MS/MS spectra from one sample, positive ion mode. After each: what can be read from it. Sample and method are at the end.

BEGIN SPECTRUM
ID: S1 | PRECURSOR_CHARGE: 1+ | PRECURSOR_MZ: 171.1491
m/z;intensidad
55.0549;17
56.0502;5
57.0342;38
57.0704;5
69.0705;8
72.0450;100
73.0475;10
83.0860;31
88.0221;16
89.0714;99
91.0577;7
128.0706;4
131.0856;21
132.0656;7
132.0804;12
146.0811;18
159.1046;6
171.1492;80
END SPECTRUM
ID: Ion C9H19N2O+, likely [M+H]+ of C9H18N2O; structure open. Confidence 0.75. Observed at 15.9 min.
Assigned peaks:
171.1492: precursor
89.0714: C3H9N2O+
83.0860: C6H11+
72.0450: C3H6NO+
69.0705: C5H9+
57.0704: C4H9+
57.0342: C3H5O+
56.0502: C3H6N+
55.0549: C4H7+

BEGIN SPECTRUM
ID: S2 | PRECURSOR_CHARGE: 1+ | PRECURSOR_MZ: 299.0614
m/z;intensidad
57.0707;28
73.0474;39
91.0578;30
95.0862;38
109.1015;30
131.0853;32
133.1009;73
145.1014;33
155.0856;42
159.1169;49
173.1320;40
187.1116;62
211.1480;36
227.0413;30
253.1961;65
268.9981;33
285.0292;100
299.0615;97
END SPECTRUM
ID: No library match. No formula scored well. Fragments with one fitting formula: 95.0862 C7H11+. Observed at 15.9 min.

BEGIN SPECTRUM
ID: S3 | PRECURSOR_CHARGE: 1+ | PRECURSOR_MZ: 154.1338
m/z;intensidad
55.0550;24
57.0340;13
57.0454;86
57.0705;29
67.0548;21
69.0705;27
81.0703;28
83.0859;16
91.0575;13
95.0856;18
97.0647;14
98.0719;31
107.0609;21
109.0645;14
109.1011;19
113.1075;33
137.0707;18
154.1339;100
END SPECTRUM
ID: Tentative composition C8H16N3+. Confidence 0.80. Observed at 15.9 min.
Assigned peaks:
154.1339: precursor
113.1075: C6H13N2+
98.0719: C4H8N3+
95.0856: C7H11+
83.0859: C6H11+
81.0703: C6H9+
69.0705: C5H9+
67.0548: C5H7+
57.0705: C4H9+
57.0454: C2H5N2+
55.0550: C4H7+

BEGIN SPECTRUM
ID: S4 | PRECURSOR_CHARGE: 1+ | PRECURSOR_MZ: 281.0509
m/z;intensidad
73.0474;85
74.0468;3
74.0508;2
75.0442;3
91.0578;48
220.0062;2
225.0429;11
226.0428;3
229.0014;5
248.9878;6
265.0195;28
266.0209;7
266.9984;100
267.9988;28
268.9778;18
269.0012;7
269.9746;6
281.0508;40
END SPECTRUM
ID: Reads as siloxane background ion. Confidence 0.95. Observed at 15.9 min.

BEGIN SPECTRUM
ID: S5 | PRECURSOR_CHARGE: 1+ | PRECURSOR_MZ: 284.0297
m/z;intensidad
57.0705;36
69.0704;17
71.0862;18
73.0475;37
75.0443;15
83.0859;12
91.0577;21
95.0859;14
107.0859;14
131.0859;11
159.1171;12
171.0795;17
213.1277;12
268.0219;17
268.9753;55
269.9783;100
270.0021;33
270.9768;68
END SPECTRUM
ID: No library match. No formula scored well. Fragments with one fitting formula: 83.0859 C6H11+, 75.0443 C3H7O2+, 71.0862 C5H11+, 69.0704 C5H9+, 57.0705 C4H9+. Observed at 15.9 min.

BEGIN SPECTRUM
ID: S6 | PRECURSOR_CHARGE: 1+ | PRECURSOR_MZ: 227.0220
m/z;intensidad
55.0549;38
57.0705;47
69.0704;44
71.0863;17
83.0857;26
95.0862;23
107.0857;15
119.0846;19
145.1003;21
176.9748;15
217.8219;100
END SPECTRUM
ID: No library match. No formula scored well. Fragments with one fitting formula: 69.0704 C5H9+, 57.0705 C4H9+. Observed at 15.9 min.

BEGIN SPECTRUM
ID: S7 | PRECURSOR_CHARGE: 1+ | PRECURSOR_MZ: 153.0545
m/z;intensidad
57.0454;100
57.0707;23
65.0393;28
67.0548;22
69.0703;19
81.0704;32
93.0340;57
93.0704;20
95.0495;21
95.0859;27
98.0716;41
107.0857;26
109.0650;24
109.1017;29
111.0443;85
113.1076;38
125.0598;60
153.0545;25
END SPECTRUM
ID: The ion is C8H9O3+. Confidence 1.00. Observed at 15.9 min.
Assigned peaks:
153.0545: precursor
125.0598: C7H9O2+
111.0443: C6H7O2+
109.0650: C7H9O+
95.0495: C6H7O+
93.0340: C6H5O+
81.0704: C6H9+
69.0703: C5H9+
67.0548: C5H7+
65.0393: C5H5+
Possible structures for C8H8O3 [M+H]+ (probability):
10% 3-Hydroxyphenylacetic acid, O=C(O)Cc1cccc(O)c1
4% 2-methyl-6-oxohepta-2,4-dienedial, CC(C=O)=CC=CC(=O)C=O
4% 7-methylidene-3,9-dioxatricyclo[4.3.0.02,4]nonan-8-one, C=C1C(=O)OC2C1CC1OC12
82% not listed

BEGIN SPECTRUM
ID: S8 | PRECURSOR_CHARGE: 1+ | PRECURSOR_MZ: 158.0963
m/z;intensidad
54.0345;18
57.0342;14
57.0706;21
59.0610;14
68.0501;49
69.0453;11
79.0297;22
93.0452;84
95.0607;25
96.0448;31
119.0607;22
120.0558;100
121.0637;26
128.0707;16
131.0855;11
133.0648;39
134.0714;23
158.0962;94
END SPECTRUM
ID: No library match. No formula scored well. Neutral losses: HCN to 131.0855. Fragments with one fitting formula: 131.0855 C10H11+, 68.0501 C4H6N+. Observed at 15.9 min.

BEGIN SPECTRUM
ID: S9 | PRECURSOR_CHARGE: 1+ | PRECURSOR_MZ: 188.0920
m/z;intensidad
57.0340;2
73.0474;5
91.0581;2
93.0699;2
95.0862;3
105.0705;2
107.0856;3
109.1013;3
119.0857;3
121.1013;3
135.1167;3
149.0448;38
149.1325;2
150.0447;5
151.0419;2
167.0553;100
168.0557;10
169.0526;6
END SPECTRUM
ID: Reads as siloxane background ion. Confidence 0.95. Observed at 15.9 min.

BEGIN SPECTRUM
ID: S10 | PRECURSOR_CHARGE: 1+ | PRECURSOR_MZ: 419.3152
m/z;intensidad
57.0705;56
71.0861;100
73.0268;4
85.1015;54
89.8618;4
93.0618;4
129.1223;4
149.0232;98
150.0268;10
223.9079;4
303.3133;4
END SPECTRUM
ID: Ion C26H43O4+, likely [M+H]+ of C26H42O4; structure open. Confidence 0.98. Observed at 15.9 min.
Assigned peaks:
149.0232: C8H5O3+
85.1015: C6H13+
71.0861: C5H11+
57.0705: C4H9+
Possible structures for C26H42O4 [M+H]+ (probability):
30% Diisononyl phthalate, CC(C)CCCCCCOC(=O)c1ccccc1C(=O)OCCCCCCC(C)C
5% Bis(3,5,5-trimethylhexyl) phthalate, CC(CCOC(=O)c1ccccc1C(=O)OCCC(C)CC(C)(C)C)CC(C)(C)C
3% bis(2,4-dimethylheptyl) benzene-1,2-dicarboxylate, CCCC(C)CC(C)COC(=O)c1ccccc1C(=O)OCC(C)CC(C)CCC
62% not listed

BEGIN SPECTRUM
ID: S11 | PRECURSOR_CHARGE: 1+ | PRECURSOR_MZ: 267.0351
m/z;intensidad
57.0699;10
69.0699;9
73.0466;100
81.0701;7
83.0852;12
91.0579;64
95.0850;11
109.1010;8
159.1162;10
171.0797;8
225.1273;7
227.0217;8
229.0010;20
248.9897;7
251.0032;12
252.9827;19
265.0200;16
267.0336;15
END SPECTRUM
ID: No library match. No formula scored well. Fragments with one fitting formula: 57.0699 C4H9+. Observed at 15.9 min.

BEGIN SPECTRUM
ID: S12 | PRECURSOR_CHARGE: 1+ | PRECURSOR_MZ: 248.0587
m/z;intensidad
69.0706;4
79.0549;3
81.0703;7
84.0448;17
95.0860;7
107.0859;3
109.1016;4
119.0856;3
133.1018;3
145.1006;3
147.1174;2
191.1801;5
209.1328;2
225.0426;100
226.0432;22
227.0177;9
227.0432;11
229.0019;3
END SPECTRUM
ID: Reads as siloxane background ion. Confidence 0.95. Observed at 15.9 min.

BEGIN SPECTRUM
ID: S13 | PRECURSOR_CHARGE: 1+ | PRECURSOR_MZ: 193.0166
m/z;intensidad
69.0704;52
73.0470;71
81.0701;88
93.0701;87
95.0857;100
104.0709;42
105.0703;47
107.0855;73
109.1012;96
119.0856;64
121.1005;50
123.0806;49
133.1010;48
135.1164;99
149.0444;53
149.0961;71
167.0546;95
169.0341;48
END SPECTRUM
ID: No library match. No formula scored well. Fragments with one fitting formula: 69.0704 C5H9+. Observed at 16.0 min.

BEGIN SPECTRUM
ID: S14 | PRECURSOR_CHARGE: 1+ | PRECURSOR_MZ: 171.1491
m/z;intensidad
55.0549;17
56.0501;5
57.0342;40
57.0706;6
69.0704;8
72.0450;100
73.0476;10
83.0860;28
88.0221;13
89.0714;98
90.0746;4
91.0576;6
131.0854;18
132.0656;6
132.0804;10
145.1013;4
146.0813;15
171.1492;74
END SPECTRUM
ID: Ion C9H19N2O+, likely [M+H]+ of C9H18N2O; structure open. Confidence 0.75. Observed at 16.0 min.
Assigned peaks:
171.1492: precursor
89.0714: C3H9N2O+
83.0860: C6H11+
72.0450: C3H6NO+
69.0704: C5H9+
57.0706: C4H9+
57.0342: C3H5O+
56.0501: C3H6N+
55.0549: C4H7+

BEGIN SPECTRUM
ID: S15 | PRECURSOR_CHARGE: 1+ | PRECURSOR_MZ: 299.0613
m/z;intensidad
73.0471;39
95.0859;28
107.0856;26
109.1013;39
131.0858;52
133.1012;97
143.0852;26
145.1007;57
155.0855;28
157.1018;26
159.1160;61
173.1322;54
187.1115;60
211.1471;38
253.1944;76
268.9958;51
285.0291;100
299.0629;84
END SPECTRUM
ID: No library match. No formula scored well. Fragments with one fitting formula: 95.0859 C7H11+. Observed at 16.0 min.

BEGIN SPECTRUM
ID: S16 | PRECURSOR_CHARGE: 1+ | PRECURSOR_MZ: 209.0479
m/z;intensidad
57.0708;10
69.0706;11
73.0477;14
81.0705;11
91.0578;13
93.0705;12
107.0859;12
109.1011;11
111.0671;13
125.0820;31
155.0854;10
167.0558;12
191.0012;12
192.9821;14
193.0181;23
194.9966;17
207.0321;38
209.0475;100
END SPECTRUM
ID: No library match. No formula scored well. Fragments with one fitting formula: 111.0671 C4H7N4+, 93.0705 C7H9+, 81.0705 C6H9+, 69.0706 C5H9+. Observed at 16.0 min.

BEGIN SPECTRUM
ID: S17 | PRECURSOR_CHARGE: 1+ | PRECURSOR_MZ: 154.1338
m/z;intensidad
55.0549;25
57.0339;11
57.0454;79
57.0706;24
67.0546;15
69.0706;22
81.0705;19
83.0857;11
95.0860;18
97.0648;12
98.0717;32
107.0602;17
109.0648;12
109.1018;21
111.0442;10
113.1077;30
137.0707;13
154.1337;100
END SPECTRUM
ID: Tentative composition C8H16N3+. Confidence 0.80. Observed at 16.0 min.
Assigned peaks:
154.1337: precursor
113.1077: C6H13N2+
98.0717: C4H8N3+
95.0860: C7H11+
83.0857: C6H11+
81.0705: C6H9+
69.0706: C5H9+
67.0546: C5H7+
57.0706: C4H9+
57.0454: C2H5N2+
55.0549: C4H7+

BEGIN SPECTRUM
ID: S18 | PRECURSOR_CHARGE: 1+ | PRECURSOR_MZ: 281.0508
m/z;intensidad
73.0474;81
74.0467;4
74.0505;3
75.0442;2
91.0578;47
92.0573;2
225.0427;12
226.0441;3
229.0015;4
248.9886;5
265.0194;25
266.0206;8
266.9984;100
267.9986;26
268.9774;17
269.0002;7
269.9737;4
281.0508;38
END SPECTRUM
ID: Reads as siloxane background ion. Confidence 0.95. Observed at 16.0 min.

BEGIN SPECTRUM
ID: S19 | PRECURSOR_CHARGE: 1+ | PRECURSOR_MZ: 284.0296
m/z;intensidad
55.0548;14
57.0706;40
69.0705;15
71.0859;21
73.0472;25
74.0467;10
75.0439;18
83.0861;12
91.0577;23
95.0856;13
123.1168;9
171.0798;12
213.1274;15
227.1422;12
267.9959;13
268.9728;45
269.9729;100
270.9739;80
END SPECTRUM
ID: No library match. No formula scored well. Fragments with one fitting formula: 83.0861 C6H11+, 75.0439 C3H7O2+, 71.0859 C5H11+, 69.0705 C5H9+, 55.0548 C4H7+. Observed at 16.0 min.

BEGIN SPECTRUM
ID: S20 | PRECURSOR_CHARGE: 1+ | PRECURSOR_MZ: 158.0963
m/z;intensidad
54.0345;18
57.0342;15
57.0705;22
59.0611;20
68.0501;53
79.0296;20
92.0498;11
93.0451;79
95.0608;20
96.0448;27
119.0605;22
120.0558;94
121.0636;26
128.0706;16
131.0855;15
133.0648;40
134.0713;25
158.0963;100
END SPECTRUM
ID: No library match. No formula scored well. Neutral losses: HCN to 131.0855. Fragments with one fitting formula: 131.0855 C10H11+, 92.0498 C6H6N+, 68.0501 C4H6N+. Observed at 16.0 min.

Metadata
Instrument: Q Exactive HF
Run type: blank
Data set: Tuebingen Forest Soil Meta-Metabolome
Keywords: Soil, Meta-Metabolome
Repository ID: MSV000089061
